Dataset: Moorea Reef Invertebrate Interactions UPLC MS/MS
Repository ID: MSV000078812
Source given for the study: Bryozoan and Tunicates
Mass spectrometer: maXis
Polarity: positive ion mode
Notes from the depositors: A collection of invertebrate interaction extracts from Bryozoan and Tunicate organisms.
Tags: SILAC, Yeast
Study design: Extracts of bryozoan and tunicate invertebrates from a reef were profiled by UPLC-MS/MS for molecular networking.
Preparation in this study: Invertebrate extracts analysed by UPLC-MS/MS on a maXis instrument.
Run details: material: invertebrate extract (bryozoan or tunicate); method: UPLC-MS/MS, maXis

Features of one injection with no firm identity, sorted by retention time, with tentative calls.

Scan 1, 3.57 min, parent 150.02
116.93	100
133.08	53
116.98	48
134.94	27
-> Reads as inorganic or metal-containing ion.

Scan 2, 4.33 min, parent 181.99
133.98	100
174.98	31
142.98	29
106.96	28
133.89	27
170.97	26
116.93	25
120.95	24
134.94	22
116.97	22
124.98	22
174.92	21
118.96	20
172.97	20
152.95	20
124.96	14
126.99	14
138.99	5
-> Reads as inorganic or metal-containing ion.

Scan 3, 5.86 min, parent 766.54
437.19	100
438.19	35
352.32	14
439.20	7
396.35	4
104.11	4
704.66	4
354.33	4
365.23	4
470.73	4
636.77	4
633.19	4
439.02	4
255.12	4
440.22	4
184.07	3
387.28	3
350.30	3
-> Ion formula probably C43H77NO8P+.

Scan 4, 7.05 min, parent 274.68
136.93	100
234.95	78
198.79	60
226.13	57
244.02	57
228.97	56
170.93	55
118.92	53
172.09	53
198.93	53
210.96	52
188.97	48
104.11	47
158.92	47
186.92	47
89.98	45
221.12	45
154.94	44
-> Reads as inorganic or metal-containing ion.

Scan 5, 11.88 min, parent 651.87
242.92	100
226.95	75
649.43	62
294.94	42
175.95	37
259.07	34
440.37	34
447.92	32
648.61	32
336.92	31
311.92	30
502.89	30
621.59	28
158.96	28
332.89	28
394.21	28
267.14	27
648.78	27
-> Reads as inorganic or metal-containing ion.

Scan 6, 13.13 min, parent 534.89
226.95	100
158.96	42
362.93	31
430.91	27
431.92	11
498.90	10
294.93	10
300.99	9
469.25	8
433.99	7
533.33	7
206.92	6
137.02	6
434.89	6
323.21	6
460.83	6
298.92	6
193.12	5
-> Reads as inorganic or metal-containing ion.

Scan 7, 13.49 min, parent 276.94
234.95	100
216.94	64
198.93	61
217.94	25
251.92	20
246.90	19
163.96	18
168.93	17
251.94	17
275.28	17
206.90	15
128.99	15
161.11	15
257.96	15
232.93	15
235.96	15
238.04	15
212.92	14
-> Reads as inorganic or metal-containing ion.

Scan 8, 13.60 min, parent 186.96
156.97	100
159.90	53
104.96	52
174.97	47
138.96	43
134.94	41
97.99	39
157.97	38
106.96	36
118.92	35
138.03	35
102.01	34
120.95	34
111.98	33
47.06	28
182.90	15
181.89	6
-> Reads as inorganic or metal-containing ion.
